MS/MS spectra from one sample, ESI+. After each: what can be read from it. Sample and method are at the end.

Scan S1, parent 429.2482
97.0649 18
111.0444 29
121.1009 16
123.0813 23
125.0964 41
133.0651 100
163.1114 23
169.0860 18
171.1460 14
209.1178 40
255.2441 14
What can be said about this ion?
Ion formula probably C22H37O8+. Retention 266 s.

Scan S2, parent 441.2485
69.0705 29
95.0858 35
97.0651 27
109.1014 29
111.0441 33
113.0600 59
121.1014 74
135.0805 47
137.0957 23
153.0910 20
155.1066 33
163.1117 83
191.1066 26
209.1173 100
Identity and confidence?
Fragments: 209.1173 C12H17O3+, 163.1117 C11H15O+, 121.1014 C9H13+. Ion formula probably C23H37O8+. Retention 272 s.

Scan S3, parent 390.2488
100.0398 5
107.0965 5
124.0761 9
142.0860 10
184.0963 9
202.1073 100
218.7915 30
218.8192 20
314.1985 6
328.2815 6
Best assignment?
Ion C19H36NO7+, likely [M+H]+ of C19H35NO7; structure open. Retention 274 s.

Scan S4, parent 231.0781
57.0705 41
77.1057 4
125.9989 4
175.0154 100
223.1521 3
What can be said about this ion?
Mass differences fit C4H8 to 175.0154. Ion C12H16KO2+, likely [M+K]+ of C12H16O2; structure open. This ion alone may not settle the call. Retention 290 s.

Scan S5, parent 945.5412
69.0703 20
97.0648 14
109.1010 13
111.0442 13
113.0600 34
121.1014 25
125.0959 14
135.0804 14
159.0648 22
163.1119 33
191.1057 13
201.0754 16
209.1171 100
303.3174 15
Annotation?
Fragments: 209.1171 C12H17O3+, 163.1119 C11H15O+, 159.0648 C7H11O4+, 121.1014 C9H13+, 113.0600 C6H9O2+, 69.0703 C5H9+. Ion formula probably C48H81O18+. Retention 293 s.

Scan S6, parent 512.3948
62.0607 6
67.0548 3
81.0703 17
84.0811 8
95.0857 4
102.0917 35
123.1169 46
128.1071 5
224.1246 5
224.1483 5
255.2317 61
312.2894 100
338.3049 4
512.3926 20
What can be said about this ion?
Fragments: 255.2317 C16H31O2+, 123.1169 C9H15+. Ion C29H54NO6+, likely [M+H]+ of C29H53NO6; structure open. Retention 319 s.
Structure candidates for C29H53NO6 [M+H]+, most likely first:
- CCCCCCCCCCCCCC(=O)OCCN1C(C)(C)CC(OC(=O)CCC(=O)O)CC1(C)C (in silico): 0.17
- not listed: 0.83

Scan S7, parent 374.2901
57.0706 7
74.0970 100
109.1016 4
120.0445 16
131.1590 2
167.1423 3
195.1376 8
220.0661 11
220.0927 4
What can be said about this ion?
Peaks explained: 195.1376 C12H19O2+, 120.0445 C7H6NO+, 74.0970 C4H12N+. Ion formula probably C20H40NO5+. Retention 319 s.

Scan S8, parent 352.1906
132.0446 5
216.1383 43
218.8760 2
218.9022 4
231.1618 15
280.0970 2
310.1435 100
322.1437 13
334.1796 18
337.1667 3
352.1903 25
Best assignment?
Mass differences fit C3H6 to 310.1435. Fragment formulas: 322.1437 C20H20NO3+, 216.1383 C14H18NO+, 132.0446 C8H6NO+. Composition C22H26NO3+; not identified further. Retention 331 s.

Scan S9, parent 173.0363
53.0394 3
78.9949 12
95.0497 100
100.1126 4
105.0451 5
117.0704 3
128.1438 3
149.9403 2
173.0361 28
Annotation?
Ion formula probably C7H10O3P+. Retention 342 s.

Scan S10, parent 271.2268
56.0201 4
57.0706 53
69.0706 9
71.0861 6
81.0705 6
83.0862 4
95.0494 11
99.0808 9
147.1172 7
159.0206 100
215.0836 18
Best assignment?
Ion formula probably C16H31O3+. This ion alone may not settle the call. Much of the strong signal is not assigned to this ion. Retention 343 s.

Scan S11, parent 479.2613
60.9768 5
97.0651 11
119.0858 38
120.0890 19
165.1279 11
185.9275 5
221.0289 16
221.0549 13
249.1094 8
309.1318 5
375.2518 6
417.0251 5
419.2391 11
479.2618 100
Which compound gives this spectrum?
Ion formula probably C24H40NaO8+. This scan alone may not settle the call. Retention 346 s.

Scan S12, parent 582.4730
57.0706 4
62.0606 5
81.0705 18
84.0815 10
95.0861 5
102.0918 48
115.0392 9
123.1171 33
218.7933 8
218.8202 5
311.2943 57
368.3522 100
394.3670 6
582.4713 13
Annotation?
Fragment formulas: 123.1171 C9H15+, 115.0392 C5H7O3+, 102.0918 C5H12NO+, 84.0815 C5H10N+, 81.0705 C6H9+, 62.0606 C2H8NO+. Composition C34H64NO6+; not identified further. Retention 353 s.

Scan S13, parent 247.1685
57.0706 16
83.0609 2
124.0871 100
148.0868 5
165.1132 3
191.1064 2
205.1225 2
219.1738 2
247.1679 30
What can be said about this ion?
Possibly a dimer of the ion at 124.0871. By mass alone: 124.0871 C6H10N3+. Formula candidates: C11H24ClN4+ (54% of fragment height). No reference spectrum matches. Retention 356 s.

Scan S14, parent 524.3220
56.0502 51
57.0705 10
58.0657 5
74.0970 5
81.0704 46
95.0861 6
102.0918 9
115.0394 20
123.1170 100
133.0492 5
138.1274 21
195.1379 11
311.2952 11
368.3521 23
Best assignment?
Main product ions: 138.1274 C9H16N+, 123.1170 C9H15+, 81.0704 C6H9+, 56.0502 C3H6N+. Ion formula probably C28H46NO8+. Retention 359 s.

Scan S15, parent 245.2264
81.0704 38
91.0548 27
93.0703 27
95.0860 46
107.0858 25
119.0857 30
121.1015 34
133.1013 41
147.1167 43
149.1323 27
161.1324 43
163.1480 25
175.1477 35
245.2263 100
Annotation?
By mass alone: 133.1013 C10H13+, 121.1015 C9H13+, 119.0857 C9H11+, 95.0860 C7H11+, 81.0704 C6H9+. No formula scored well. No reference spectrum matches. Retention 359 s.

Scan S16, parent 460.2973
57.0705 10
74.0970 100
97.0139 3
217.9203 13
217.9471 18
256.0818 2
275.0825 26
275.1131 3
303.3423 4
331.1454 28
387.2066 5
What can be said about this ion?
By mass alone: 74.0970 C4H12N+, 57.0705 C4H9+. No formula scored well. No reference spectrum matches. Retention 362 s.

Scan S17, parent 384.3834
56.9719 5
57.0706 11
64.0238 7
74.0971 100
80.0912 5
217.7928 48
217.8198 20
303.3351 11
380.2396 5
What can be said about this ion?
Fragment formulas: 74.0971 C4H12N+, 57.0706 C4H9+. Ion formula probably C24H50NO2+. Retention 366 s.

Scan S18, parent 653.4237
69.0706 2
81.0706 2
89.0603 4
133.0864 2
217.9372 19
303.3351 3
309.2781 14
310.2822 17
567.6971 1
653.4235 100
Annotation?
By mass alone: 133.0864 C6H13O3+, 89.0603 C4H9O2+. No formula scored well. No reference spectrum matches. Retention 374 s.

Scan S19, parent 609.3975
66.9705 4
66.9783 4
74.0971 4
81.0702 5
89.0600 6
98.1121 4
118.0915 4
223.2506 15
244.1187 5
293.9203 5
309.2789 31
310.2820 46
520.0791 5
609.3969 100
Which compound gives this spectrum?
By mass alone: 89.0600 C4H9O2+, 81.0702 C6H9+, 74.0971 C4H12N+. No formula scored well. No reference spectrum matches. Retention 375 s.

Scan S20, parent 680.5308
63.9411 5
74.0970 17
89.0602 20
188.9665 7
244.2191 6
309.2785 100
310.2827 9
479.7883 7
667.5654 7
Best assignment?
Ion C36H74NO10+, likely [M+NH4]+ of C36H70O10; structure open. Retention 376 s.

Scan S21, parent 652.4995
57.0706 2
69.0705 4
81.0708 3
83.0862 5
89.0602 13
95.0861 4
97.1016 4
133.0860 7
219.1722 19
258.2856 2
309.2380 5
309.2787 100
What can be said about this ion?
Composition C34H70NO10+; not identified further. Retention 376 s.

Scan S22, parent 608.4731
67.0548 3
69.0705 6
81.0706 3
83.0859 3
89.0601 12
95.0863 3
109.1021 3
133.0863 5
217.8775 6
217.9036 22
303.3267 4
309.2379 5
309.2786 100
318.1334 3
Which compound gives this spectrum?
Ion C32H66NO9+, likely [M+NH4]+ of C32H62O9; structure open. Retention 377 s.

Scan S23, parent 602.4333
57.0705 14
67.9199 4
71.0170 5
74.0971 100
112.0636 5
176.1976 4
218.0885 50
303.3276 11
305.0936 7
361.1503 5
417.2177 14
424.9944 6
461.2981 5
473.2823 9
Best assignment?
By mass alone: 74.0971 C4H12N+, 57.0705 C4H9+. No formula scored well. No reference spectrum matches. Retention 389 s.

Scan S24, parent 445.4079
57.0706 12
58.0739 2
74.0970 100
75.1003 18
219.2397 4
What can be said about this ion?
Composition C26H54NO4+; not identified further. What was isolated is the M+1 isotope of that ion. Retention 390 s.

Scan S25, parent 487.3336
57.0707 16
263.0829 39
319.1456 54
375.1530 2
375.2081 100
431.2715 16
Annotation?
Mass differences fit C4H8 to 431.2715. Peaks explained: 431.2715 C26H40O3P+, 57.0707 C4H9+. Ion C30H48O3P+, likely [M+H]+ of C30H47O3P; structure open. Retention 396 s.

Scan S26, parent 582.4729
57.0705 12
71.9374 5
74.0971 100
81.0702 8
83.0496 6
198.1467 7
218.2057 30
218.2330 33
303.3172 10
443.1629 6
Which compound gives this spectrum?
By mass alone: 83.0496 C5H7O+, 81.0702 C6H9+, 74.0971 C4H12N+, 57.0705 C4H9+. No formula scored well. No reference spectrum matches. Retention 397 s.

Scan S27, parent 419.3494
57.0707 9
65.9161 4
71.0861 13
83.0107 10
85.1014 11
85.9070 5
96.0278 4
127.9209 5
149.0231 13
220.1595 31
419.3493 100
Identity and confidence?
By mass alone: 85.1014 C6H13+, 71.0861 C5H11+. No formula scored well. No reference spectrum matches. Retention 398 s.

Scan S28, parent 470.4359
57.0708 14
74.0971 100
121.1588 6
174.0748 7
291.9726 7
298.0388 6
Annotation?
By mass alone: 74.0971 C4H12N+. Formula candidates: C32H56NO+ (42% of fragment height). Top candidate: [M+H]+ of C32H55NO. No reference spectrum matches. Retention 399 s.

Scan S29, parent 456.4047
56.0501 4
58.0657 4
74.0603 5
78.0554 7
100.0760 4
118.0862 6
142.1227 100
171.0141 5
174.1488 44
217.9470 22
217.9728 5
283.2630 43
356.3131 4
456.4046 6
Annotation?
Main product ions: 174.1488 C9H20NO2+, 142.1227 C8H16NO+. Ion formula probably C27H54NO4+. Retention 402 s.

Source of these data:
Organisms in the study include: Botrytis cinerea, Bacillus subtilis
Acquired on: Q Exactive HF
Study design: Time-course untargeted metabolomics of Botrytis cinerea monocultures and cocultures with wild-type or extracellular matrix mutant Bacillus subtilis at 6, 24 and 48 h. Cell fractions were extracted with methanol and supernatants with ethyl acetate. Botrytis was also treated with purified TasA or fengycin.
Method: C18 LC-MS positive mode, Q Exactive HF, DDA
Data set: Botrytis-Bacillus - Interaction
